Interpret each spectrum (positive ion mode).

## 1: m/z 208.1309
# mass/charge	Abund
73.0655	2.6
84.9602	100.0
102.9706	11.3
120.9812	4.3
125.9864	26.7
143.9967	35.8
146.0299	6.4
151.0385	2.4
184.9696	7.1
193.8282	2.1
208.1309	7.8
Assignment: The ion is C10H19NNaO2+. Another ion of the same compound would help confirm this. Some main peaks are unassigned, so the spectrum may be mixed. tR 176 s.

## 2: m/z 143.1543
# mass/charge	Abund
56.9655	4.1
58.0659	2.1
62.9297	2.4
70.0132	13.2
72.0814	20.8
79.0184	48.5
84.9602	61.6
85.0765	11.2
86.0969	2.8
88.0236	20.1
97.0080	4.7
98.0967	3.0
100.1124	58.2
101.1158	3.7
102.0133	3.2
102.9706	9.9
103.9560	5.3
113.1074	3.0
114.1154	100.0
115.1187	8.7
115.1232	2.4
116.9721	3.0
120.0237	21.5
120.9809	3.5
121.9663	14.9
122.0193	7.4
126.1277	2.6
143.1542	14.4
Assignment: Likely formula C8H18N2 ([M+H]+, ion C8H19N2+). tR 178 s.
Fragment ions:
  143.1542 precursor
  100.1124 C6H14N+ (C2H5N lost)
  85.0765 C4H9N2+ (C4H10 lost)
  72.0814 C4H10N+ (C4H9N lost)

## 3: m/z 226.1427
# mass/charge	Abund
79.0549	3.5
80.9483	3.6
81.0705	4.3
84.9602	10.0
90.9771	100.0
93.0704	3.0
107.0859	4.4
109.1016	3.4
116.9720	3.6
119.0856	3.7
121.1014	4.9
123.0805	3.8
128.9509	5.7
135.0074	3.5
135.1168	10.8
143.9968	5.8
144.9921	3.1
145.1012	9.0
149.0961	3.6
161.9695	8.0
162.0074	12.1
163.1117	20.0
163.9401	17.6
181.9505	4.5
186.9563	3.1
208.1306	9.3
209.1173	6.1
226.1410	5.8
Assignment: Formula: undetermined. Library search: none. tR 180 s.

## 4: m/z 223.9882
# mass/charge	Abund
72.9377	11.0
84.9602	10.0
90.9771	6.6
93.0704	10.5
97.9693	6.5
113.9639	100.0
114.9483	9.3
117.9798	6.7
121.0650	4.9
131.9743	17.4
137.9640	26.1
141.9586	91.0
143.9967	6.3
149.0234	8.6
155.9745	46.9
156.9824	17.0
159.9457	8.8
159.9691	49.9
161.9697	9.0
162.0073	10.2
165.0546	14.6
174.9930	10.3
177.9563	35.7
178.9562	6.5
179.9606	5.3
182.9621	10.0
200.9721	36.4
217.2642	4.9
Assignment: Likely inorganic or metal-containing ion. tR 186 s.

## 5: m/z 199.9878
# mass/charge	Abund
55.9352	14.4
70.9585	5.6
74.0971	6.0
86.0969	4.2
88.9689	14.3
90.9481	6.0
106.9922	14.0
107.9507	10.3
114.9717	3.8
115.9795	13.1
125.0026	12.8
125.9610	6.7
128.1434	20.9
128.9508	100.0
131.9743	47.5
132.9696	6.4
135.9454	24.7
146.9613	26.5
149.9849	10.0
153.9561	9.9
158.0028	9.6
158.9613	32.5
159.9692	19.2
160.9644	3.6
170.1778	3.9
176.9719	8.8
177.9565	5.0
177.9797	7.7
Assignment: Likely inorganic or metal-containing ion. tR 187 s.

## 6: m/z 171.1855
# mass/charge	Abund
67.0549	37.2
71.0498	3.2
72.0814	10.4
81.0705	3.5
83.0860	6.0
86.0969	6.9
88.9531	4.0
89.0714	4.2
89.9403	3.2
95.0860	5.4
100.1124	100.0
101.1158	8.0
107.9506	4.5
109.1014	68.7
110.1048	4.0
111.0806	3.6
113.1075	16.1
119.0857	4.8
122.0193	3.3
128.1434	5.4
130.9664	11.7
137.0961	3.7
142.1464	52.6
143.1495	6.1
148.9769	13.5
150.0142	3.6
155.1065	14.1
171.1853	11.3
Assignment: Likely formula C10H22N2 ([M+H]+, ion C10H23N2+). tR 190 s.
Fragment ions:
  171.1853 precursor
  128.1434 C8H18N+ (C2H5N lost)
  113.1075 C6H13N2+ (C4H10 lost)
  100.1124 C6H14N+ (C4H9N lost)
  86.0969 C5H12N+ (C5H11N lost)
  83.0860 C6H11+ (C4H12N2 lost)
  72.0814 C4H10N+ (C6H13N lost)
  67.0549 C5H7+

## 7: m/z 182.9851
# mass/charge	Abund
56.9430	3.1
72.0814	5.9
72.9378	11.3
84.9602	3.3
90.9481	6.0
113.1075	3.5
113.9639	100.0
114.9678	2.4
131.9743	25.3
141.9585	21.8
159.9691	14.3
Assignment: Likely inorganic or metal-containing ion. tR 190 s.

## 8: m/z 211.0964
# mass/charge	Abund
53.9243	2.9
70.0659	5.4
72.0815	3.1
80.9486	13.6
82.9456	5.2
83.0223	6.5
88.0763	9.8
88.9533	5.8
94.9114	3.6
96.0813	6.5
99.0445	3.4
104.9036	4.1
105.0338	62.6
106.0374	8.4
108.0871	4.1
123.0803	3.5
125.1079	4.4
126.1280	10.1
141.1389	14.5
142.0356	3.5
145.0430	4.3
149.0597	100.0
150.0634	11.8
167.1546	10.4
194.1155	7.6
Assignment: Likely formula C11H14O4 ([M+H]+, ion C11H15O4+). A better scan would help confirm this. tR 190 s.
Ranked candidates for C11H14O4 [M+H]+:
  2-(2-Hydroxyethoxy)ethyl benzoate, O=C(OCCOCCO)c1ccccc1 34%
  2-(methoxymethoxy)ethyl benzoate, COCOCCOC(=O)c1ccccc1 15%
  not listed 51%
Fragment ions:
  149.0597 C9H9O2+ (C2H6O2 lost)
  105.0338 C7H5O+

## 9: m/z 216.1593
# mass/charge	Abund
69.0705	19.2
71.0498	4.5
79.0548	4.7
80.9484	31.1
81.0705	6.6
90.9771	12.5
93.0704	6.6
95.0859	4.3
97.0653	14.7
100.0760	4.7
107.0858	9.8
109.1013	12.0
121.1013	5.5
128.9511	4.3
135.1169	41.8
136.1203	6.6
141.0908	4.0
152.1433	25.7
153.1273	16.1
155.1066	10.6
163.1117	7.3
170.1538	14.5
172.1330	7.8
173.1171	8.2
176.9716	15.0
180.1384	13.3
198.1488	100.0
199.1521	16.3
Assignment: Likely formula C11H21NO3 ([M+H]+, ion C11H22NO3+). tR 193 s.
Ranked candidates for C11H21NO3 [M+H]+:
  11-amino-11-oxoundecanoic acid, NC(=O)CCCCCCCCCC(=O)O (in silico) 17%
  not listed 83%
Fragment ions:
  198.1488 C11H20NO2+ (H2O lost)
  180.1384 C11H18NO+ (2 H2O lost)
  173.1171 C9H17O3+ (C2H5N lost)
  172.1330 C9H18NO2+ (C2H4O lost)
  170.1538 C10H20NO+ (CH2O2 lost)
  163.1117 C11H15O+ (2 H2O + NH3 lost)
  155.1066 C9H15O2+ (C2H7NO lost)
  153.1273 C10H17O+ (CH5NO2 lost)
  152.1433 C10H18N+ (CH2O2 + H2O lost)
  141.0908 C8H13O2+ (C3H9NO lost)
  135.1169 C10H15+ (CH7NO3 lost)
  121.1013 C9H13+ (C2H9NO3 lost)
  109.1013 C8H13+
  107.0858 C8H11+
  100.0760 C5H10NO+
  97.0653 C6H9O+
  95.0859 C7H11+
  93.0704 C7H9+
  81.0705 C6H9+
  79.0548 C6H7+
  71.0498 C4H7O+
  69.0705 C5H9+

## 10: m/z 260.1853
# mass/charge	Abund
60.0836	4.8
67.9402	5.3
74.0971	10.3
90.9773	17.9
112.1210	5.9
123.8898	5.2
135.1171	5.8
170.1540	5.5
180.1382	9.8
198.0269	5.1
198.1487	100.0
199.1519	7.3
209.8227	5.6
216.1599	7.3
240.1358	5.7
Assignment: Tentative composition C13H26NO4+. tR 194 s.
Fragment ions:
  216.1599 C11H22NO3+ (C2H4O lost)
  198.1487 C11H20NO2+ (C2H6O2 lost)
  180.1382 C11H18NO+ (C2H8O3 lost)
  170.1540 C10H20NO+ (C3H6O3 lost)
  135.1171 C10H15+
  74.0971 C4H12N+

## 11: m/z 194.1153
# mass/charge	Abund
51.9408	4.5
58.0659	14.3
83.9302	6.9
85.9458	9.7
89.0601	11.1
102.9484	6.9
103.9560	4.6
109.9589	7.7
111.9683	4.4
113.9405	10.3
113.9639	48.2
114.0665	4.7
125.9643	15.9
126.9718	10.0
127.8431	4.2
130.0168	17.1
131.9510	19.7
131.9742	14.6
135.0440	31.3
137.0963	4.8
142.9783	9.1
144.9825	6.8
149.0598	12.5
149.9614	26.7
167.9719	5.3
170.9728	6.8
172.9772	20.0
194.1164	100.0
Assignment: Likely inorganic or metal-containing ion. A better scan would help confirm this. tR 194 s.

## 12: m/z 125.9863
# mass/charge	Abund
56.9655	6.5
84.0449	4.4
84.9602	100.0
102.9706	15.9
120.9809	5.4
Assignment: Likely calcium adduct ion: CaC3H4NO2+. tR 194 s.

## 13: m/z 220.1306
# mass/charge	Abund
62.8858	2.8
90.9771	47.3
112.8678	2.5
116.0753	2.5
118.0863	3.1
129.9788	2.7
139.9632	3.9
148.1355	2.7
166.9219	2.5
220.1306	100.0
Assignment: Likely inorganic or metal-containing ion. A better scan would help confirm this. tR 195 s.

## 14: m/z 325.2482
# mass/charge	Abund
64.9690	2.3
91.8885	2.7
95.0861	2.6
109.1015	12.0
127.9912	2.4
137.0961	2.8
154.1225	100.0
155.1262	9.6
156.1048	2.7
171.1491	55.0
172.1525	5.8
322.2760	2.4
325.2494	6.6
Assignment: Likely formula C18H32N2O3 ([M+H]+, ion C18H33N2O3+). tR 195 s.
Fragment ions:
  325.2494 precursor
  171.1491 C9H19N2O+
  154.1225 C9H16NO+
  109.1015 C8H13+

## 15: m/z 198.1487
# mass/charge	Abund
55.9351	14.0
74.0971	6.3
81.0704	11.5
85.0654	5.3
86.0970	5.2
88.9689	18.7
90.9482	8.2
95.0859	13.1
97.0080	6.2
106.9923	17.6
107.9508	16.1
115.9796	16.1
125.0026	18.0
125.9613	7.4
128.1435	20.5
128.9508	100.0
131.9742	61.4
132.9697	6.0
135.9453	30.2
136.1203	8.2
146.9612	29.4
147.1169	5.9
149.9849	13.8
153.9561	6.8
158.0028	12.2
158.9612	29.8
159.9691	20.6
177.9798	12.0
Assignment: Tentative composition C11H20NO2+. A better scan would help confirm this. Some main peaks are unassigned, so the spectrum may be mixed. tR 197 s.

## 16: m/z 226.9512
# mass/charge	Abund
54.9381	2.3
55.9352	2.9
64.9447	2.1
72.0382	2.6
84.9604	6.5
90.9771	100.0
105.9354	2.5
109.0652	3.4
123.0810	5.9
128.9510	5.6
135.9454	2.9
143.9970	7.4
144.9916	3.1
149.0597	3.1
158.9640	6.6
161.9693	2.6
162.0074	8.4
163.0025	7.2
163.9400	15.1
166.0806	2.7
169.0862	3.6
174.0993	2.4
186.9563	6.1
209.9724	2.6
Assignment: Likely inorganic or metal-containing ion. tR 198 s.

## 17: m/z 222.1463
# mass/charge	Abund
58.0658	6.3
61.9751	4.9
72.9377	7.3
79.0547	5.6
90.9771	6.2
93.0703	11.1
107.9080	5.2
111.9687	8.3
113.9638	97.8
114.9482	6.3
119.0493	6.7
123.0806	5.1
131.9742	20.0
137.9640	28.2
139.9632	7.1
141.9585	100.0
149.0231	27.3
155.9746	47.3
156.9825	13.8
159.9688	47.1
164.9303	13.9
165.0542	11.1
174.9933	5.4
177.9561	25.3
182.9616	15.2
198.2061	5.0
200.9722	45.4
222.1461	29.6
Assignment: The ion is C11H21NNaO2+. Another ion of the same compound would help confirm this. Some main peaks are unassigned, so the spectrum may be mixed. tR 201 s.

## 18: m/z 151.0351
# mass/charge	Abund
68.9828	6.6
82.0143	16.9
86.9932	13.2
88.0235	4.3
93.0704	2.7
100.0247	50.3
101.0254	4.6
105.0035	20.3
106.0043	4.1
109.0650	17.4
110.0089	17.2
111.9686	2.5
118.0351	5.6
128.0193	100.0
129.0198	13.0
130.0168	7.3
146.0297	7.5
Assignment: Likely magnesium adduct ion: MgC5H7N2O2+. tR 209 s.

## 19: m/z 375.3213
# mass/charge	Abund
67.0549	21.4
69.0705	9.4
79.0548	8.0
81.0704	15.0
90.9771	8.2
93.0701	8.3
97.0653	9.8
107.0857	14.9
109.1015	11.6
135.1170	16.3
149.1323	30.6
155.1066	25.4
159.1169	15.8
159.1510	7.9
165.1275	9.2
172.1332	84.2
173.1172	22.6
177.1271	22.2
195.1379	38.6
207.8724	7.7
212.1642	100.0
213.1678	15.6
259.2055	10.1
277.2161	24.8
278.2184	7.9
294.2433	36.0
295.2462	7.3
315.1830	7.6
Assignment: Tentative formulas, best first: C20H43N2O4+, score 0.42. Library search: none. tR 210 s.

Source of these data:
Instrument: Q Exactive
Study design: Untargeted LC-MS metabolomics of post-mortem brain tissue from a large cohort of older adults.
Sample metadata: run type: blank
Study: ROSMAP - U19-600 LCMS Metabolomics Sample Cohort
Tags: brain
Accession: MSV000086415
